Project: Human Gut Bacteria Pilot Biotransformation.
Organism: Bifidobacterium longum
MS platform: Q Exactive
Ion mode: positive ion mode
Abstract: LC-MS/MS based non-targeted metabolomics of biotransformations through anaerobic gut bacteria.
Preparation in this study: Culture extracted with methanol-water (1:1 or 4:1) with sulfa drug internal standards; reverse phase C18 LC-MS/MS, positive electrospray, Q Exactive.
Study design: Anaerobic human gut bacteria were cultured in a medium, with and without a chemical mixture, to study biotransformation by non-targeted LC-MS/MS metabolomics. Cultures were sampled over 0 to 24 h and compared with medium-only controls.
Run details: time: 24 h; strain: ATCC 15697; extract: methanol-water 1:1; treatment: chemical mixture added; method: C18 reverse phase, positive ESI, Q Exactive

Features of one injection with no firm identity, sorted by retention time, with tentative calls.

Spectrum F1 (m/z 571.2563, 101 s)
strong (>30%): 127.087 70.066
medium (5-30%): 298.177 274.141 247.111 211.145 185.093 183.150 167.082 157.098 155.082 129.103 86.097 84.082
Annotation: Fragments with one fitting formula: 167.082 C8H11N2O2+, 157.098 C7H13N2O2+, 155.082 C7H11N2O2+, 129.103 C6H13N2O+, 127.087 C6H11N2O+. Formula: undetermined. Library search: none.

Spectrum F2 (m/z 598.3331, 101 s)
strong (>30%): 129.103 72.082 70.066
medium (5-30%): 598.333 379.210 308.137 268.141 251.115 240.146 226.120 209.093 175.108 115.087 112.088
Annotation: Fragment formulas: 129.103 C6H13N2O+, 72.082 C4H10N+, 70.066 C4H8N+. Likely formula C25H43N9O8 ([M+H]+, ion C25H44N9O8+).
Ranked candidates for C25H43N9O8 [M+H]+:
- CC(C)C(NC(=O)CNC(=O)C(CCCNC(=N)N)NC(=O)C1CCC(=O)N1)C(=O)NC(C(=O)NCC(=O)O)C(C)C (in silico), p=0.12
- not listed, p=0.88

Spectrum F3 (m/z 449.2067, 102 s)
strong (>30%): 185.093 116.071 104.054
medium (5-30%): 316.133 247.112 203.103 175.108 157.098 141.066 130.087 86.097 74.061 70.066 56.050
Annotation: Main product ions: 247.112 C10H19N2O3S+, 185.093 C8H13N2O3+, 116.071 C5H10NO2+, 104.054 C4H10NS+. [M+H]+ of C18H32N4O7S; a weak lead is CSCCC(NC(=O)C(NC(=O)C(N)C(C)O)C(C)O)C(=O)N1CCCC1C(=O)O or something close to it.
Ranked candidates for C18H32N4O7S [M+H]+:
- CSCCC(NC(=O)C(NC(=O)C(N)C(C)O)C(C)O)C(=O)N1CCCC1C(=O)O, p=0.56
- not listed, p=0.44

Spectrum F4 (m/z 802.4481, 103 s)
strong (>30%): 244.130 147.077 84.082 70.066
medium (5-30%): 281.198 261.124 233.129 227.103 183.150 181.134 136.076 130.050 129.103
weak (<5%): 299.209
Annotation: Main product ions: 244.130 C10H18N3O4+, 84.082 C5H10N+, 70.066 C4H8N+. [M+H]+ of C38H59N9O10; probably CC(NC(=O)C(N)CCCCN)C(=O)NC(C(=O)N1CCCC1C(=O)NC(Cc1ccc(O)cc1)C(=O)N1CCCC1C(=O)NC(CCC(N)=O)C(=O)O)C(C)C or a near isomer.
Ranked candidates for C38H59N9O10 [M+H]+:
- CC(NC(=O)C(N)CCCCN)C(=O)NC(C(=O)N1CCCC1C(=O)NC(Cc1ccc(O)cc1)C(=O)N1CCCC1C(=O)NC(CCC(N)=O)C(=O)O)C(C)C, p=0.71
- not listed, p=0.29

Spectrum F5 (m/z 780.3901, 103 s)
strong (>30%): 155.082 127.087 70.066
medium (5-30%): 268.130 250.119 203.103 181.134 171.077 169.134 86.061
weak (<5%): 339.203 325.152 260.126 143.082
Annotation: Peaks explained: 155.082 C7H11N2O2+, 127.087 C6H11N2O+, 70.066 C4H8N+. Tentative composition C34H54N9O12+.

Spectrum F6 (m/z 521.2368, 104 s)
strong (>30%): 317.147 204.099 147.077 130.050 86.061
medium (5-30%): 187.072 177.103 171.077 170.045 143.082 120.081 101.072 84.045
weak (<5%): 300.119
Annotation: Fragment formulas: 317.147 C12H21N4O6+, 147.077 C5H11N2O3+. Likely formula C23H32N6O8 ([M+H]+, ion C23H33N6O8+).
Ranked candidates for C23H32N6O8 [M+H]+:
- NCC(=O)NC(Cc1ccccc1)C(=O)N1CC(O)CC1C(=O)NCC(=O)NC(CCC(N)=O)C(=O)O (in silico), p=0.21
- not listed, p=0.79

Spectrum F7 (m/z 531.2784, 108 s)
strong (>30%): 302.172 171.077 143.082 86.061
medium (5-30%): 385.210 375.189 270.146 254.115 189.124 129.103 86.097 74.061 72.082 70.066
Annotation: Likely formula C22H38N6O9 ([M+H]+, ion C22H39N6O9+). Likely class: Carboxylic acids and derivatives. A better scan would help confirm this.

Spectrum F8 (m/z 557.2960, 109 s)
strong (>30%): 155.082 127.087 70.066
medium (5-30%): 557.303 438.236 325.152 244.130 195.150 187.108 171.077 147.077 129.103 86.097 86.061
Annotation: Fragment formulas: 244.130 C10H18N3O4+, 171.077 C7H11N2O3+, 155.082 C7H11N2O2+, 127.087 C6H11N2O+, 86.097 C5H12N+, 70.066 C4H8N+. Tentative composition C24H41N6O9+.

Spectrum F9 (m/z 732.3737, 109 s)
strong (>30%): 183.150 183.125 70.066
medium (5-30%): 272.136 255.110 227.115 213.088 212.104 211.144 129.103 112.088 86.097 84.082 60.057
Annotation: Fragment formulas: 272.136 C10H18N5O4+, 255.110 C10H15N4O4+, 183.150 C10H19N2O+, 183.125 C8H15N4O+, 112.088 C5H10N3+, 70.066 C4H8N+. Tentative composition C30H54N9O10S+.

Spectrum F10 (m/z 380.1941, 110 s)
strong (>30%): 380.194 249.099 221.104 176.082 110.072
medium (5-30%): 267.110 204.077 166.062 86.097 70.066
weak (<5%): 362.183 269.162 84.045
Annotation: Peaks explained: 249.099 C11H13N4O3+, 221.104 C10H13N4O2+, 110.072 C5H8N3+. Likely formula C17H25N5O5 ([M+H]+, ion C17H26N5O5+).

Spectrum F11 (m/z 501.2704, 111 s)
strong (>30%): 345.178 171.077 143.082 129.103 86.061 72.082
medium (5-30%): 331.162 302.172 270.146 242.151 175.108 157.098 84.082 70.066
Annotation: Assigned ions: 345.178 C14H25N4O6+, 171.077 C7H11N2O3+. Tentative composition C21H37N6O8+.

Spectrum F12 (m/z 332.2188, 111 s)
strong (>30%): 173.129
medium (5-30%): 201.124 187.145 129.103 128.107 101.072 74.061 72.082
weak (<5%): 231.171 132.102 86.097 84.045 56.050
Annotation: Main product ions: 201.124 C9H17N2O3+, 173.129 C8H17N2O2+, 101.072 C4H9N2O+, 72.082 C4H10N+. Likely formula C15H29N3O5 ([M+H]+, ion C15H30N3O5+).
Ranked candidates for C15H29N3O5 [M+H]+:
- Thr-Val-Leu, CC(C)CC(NC(=O)C(NC(=O)C(N)C(C)O)C(C)C)C(=O)O, p=0.20
- Thr-Val-Ile, CCC(C)C(NC(=O)C(NC(=O)C(N)C(C)O)C(C)C)C(=O)O, p=0.14
- not listed, p=0.66

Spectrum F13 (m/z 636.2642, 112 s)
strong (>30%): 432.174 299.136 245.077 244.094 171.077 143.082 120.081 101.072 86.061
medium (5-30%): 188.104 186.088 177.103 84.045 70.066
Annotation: Fragment formulas: 432.174 C16H26N5O9+, 245.077 C9H13N2O6+, 244.094 C9H14N3O5+, 171.077 C7H11N2O3+, 101.072 C4H9N2O+, 86.061 C4H8NO+. Likely formula C27H37N7O11 ([M+H]+, ion C27H38N7O11+).
Ranked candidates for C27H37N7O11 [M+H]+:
- NCC(=O)NC(Cc1ccccc1)C(=O)N1CC(O)CC1C(=O)NCC(=O)NC(CCC(N)=O)C(=O)NC(CC(=O)O)C(=O)O (in silico), p=0.15
- not listed, p=0.85

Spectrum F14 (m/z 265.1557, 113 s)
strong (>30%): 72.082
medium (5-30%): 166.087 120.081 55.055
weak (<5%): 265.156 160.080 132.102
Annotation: Fragments: 166.087 C9H12NO2+, 72.082 C4H10N+. [M+H]+ of C14H20N2O3; probably Valylphenylalanine, CC(C)C(N)C(=O)NC(Cc1ccccc1)C(=O)O or a near isomer. Likely class: Carboxylic acids and derivatives.
Ranked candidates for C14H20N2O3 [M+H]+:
- Valylphenylalanine, CC(C)C(N)C(=O)NC(Cc1ccccc1)C(=O)O, p=0.77
- not listed, p=0.23

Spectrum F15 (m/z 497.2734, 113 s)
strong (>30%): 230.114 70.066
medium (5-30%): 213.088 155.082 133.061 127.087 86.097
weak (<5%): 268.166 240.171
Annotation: Fragment formulas: 230.114 C9H16N3O4+, 213.088 C9H13N2O4+, 155.082 C7H11N2O2+, 127.087 C6H11N2O+, 86.097 C5H12N+, 70.066 C4H8N+. [M+H]+ of C22H36N6O7; a weak lead is CCC(C)C(NC(=O)C1CCCN1C(=O)CN)C(=O)N1CCCC1C(=O)NC(CC(N)=O)C(=O)O or something close to it. Likely class: Polypeptides.
Ranked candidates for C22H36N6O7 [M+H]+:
- CCC(C)C(NC(=O)C1CCCN1C(=O)CN)C(=O)N1CCCC1C(=O)NC(CC(N)=O)C(=O)O, p=0.20
- CC(C)CC(NC(=O)C1CCCN1C(=O)CN)C(=O)N1CCCC1C(=O)NC(CC(N)=O)C(=O)O (in silico), p=0.06
- not listed, p=0.74

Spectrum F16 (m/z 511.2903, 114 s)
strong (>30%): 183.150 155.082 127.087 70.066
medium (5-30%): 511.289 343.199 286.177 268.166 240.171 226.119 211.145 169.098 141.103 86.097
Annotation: Fragments with one fitting formula: 169.098 C8H13N2O2+, 155.082 C7H11N2O2+, 141.103 C7H13N2O+, 127.087 C6H11N2O+, 86.097 C5H12N+. Commonly read as 86.097 (leucine or isoleucine immonium), though other structures fit. Formula: undetermined. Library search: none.

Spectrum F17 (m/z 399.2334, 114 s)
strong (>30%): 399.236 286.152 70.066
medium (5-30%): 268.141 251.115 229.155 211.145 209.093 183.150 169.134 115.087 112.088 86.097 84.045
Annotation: Likely magnesium adduct ion: MgC18H35N2O6+.

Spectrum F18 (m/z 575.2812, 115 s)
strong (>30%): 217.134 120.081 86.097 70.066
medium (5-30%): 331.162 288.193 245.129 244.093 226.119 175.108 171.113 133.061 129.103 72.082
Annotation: Peaks explained: 86.097 C5H12N+, 70.066 C4H8N+. [M+H]+ of C27H38N6O8; a weak lead is NC(=O)CCC(NC(=O)C1CCCN1C(=O)C1CCCN1C(=O)C(N)Cc1ccccc1)C(=O)NC(CO)C(=O)O or something close to it.
Ranked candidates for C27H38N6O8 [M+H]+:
- NC(=O)CCC(NC(=O)C1CCCN1C(=O)C1CCCN1C(=O)C(N)Cc1ccccc1)C(=O)NC(CO)C(=O)O, p=0.61
- not listed, p=0.39

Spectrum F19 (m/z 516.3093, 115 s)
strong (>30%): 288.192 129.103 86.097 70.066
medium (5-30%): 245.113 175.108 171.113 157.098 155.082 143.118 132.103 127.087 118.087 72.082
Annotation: Fragments with one fitting formula: 171.113 C8H15N2O2+, 129.103 C6H13N2O+, 86.097 C5H12N+, 72.082 C4H10N+, 70.066 C4H8N+. Commonly read as 86.097 (leucine or isoleucine immonium), 70.066 (proline immonium), though other structures fit. Formula: undetermined. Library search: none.

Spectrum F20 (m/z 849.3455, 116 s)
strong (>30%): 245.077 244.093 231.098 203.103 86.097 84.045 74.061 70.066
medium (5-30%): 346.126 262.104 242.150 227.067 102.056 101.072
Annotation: Fragments with one fitting formula: 102.056 C4H8NO2+, 86.097 C5H12N+, 84.045 C4H6NO+, 74.061 C3H8NO+, 70.066 C4H8N+. Commonly read as 86.097 (leucine or isoleucine immonium), 84.045 (glutamate or glutamine fragment), 70.066 (proline immonium), though other structures fit. Formula: undetermined. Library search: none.

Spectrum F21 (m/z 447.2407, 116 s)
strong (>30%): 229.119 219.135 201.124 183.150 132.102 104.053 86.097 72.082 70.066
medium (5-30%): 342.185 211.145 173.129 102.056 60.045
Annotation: Fragments with one fitting formula: 132.102 C6H14NO2+, 102.056 C4H8NO2+, 86.097 C5H12N+, 72.082 C4H10N+, 70.066 C4H8N+. Commonly read as 86.097 (leucine or isoleucine immonium), 70.066 (proline immonium), though other structures fit. Formula: undetermined. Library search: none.

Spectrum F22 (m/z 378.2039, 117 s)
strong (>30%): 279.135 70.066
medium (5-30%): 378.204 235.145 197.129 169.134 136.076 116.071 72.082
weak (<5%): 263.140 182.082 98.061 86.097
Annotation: [M+H]+ of C19H27N3O5; a weak lead is Tyr-Val-Pro, CC(C)C(NC(=O)C(N)Cc1ccc(O)cc1)C(=O)N1CCCC1C(=O)O or something close to it. Likely class: Carboxylic acids and derivatives. A better scan would help confirm this.
Ranked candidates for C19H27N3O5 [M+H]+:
- Val-Tyr-Pro, CC(C)C(N)C(=O)NC(Cc1ccc(O)cc1)C(=O)N1CCCC1C(=O)O, p=0.25
- Tyr-Val-Pro, CC(C)C(NC(=O)C(N)Cc1ccc(O)cc1)C(=O)N1CCCC1C(=O)O, p=0.18
- not listed, p=0.57

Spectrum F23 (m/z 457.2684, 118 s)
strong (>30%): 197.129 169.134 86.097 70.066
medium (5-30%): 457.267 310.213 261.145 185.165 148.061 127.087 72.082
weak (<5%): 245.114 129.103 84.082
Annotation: Peaks explained: 197.129 C10H17N2O2+, 169.134 C9H17N2O+, 70.066 C4H8N+. Likely formula C21H36N4O7 ([M+H]+, ion C21H37N4O7+).
Ranked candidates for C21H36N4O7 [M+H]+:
- CCC(C)C(NC(=O)C(NC(=O)C1CCCN1)C(C)C)C(=O)NC(CCC(=O)O)C(=O)O (in silico), p=0.09
- CC(C)CC(NC(=O)C(NC(=O)C1CCCN1)C(C)C)C(=O)NC(CCC(=O)O)C(=O)O (in silico), p=0.04
- not listed, p=0.87

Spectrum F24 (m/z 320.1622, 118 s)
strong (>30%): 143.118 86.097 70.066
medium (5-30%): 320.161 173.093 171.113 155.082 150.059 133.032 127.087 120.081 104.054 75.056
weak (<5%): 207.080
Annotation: Fragments: 143.118 C7H15N2O+, 86.097 C5H12N+, 70.066 C4H8N+. Likely formula C16H21N3O4 ([M+H]+, ion C16H22N3O4+).
Ranked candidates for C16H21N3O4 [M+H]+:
- Pro-Gly-Phe, O=C(CNC(=O)C1CCCN1)NC(Cc1ccccc1)C(=O)O, p=0.14
- Phe-Pro-Gly, NC(Cc1ccccc1)C(=O)N1CCCC1C(=O)NCC(=O)O, p=0.08
- Gly-Pro-Phe, NCC(=O)N1CCCC1C(=O)NC(Cc1ccccc1)C(=O)O, p=0.06
- not listed, p=0.72

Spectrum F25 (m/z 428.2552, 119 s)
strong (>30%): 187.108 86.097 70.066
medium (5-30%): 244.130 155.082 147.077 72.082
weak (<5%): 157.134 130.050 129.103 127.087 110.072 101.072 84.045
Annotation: Fragments with one fitting formula: 155.082 C7H11N2O2+, 147.077 C5H11N2O3+, 86.097 C5H12N+, 72.082 C4H10N+, 70.066 C4H8N+. Commonly read as 86.097 (leucine or isoleucine immonium), 70.066 (proline immonium), though other structures fit. Tentative formulas, best first: C24H34N3O4+ (100% of fragment height). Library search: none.

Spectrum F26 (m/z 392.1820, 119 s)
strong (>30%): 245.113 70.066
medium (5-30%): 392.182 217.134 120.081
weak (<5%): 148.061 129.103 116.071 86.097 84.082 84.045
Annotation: Likely formula C19H25N3O6 ([M+H]+, ion C19H26N3O6+).
Ranked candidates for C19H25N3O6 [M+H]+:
- Pro-Phe-Glu, O=C(O)CCC(NC(=O)C(Cc1ccccc1)NC(=O)C1CCCN1)C(=O)O, p=0.09
- Pro-Glu-Phe, O=C(O)CCC(NC(=O)C1CCCN1)C(=O)NC(Cc1ccccc1)C(=O)O, p=0.09
- COC(=O)C(CC(=O)O)NC(=O)C1CCCN1C(=O)C(N)Cc1ccccc1 (in silico), p=0.03
- not listed, p=0.79

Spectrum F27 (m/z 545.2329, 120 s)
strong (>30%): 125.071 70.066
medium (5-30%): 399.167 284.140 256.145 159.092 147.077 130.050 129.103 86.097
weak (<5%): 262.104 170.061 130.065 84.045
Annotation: Fragments with one fitting formula: 159.092 C10H11N2+, 147.077 C5H11N2O3+, 125.071 C6H9N2O+, 86.097 C5H12N+, 70.066 C4H8N+. Commonly read as 159.092 (tryptophan immonium), 70.066 (proline immonium), though other structures fit. Formula: undetermined. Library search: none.

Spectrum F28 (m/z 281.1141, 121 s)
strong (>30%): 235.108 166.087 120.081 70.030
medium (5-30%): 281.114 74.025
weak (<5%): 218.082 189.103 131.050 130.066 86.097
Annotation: Mass differences fit CH2O2 to 235.108. Main product ions: 235.108 C12H15N2O3+, 166.087 C9H12NO2+, 120.081 C8H10N+, 70.030 C3H4NO+. Tentatively beta-aspartyl-phenylalanine, NC(CC(=O)NC(Cc1ccccc1)C(=O)O)C(=O)O (C13H16N2O5, [M+H]+).
Ranked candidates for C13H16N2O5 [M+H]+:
- beta-aspartyl-phenylalanine, NC(CC(=O)NC(Cc1ccccc1)C(=O)O)C(=O)O, p=0.62
- Asp-Phe, NC(CC(=O)O)C(=O)NC(Cc1ccccc1)C(=O)O, p=0.05
- not listed, p=0.33

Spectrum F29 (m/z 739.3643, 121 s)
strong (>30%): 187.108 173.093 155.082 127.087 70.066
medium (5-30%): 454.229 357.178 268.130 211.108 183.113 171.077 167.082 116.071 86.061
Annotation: Fragments with one fitting formula: 173.093 C7H13N2O3+, 155.082 C7H11N2O2+, 127.087 C6H11N2O+, 116.071 C5H10NO2+, 86.061 C4H8NO+. Formula: undetermined. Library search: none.
